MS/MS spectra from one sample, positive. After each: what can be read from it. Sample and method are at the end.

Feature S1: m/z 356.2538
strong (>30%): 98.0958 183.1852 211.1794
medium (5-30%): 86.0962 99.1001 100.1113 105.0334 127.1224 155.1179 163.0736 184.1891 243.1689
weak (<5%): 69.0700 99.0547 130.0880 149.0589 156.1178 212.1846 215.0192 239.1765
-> Ion formula probably C18H34N3O4+. Confidence 0.70. tR 3.6 min.
Fragment ions: 243.1689 C12H23N2O3+; 239.1765 C13H23N2O2+; 211.1794 C12H23N2O+; 183.1852 C11H23N2+; 155.1179 C8H15N2O+; 127.1224 C7H15N2+; 105.0334 C7H5O+; 100.1113 C6H14N+; 98.0958 C6H12N+; 86.0962 C5H12N+; 69.0700 C5H9+

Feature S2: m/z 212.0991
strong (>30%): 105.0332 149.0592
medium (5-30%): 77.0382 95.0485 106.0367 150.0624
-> Tentatively 2-(2-Hydroxyethoxy)ethyl benzoate, O=C(OCCOCCO)c1ccccc1 (C11H14O4, [M+H]+). Likely class: Benzene and substituted derivatives. The selected precursor is its M+1 isotope peak. Confidence 0.69. tR 3.7 min.

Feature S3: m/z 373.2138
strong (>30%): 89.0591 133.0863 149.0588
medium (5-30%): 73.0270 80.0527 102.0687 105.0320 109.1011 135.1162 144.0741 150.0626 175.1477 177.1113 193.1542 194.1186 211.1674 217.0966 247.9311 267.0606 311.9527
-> Fragments with one fitting formula: 109.1011 C8H13+, 89.0591 C4H9O2+, 73.0270 C3H5O2+. Commonly read as 89.0591 (polyethylene glycol unit), though other structures fit. No confident formula. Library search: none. tR 3.6 min.

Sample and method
Organism: Homo sapiens
Acquired on: maXis
Preparation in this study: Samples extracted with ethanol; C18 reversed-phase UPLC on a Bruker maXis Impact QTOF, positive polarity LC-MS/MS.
Material: feces
Clinical group: healthy late preterm infant
Method: C18 RP-UPLC maXis Impact positive mode
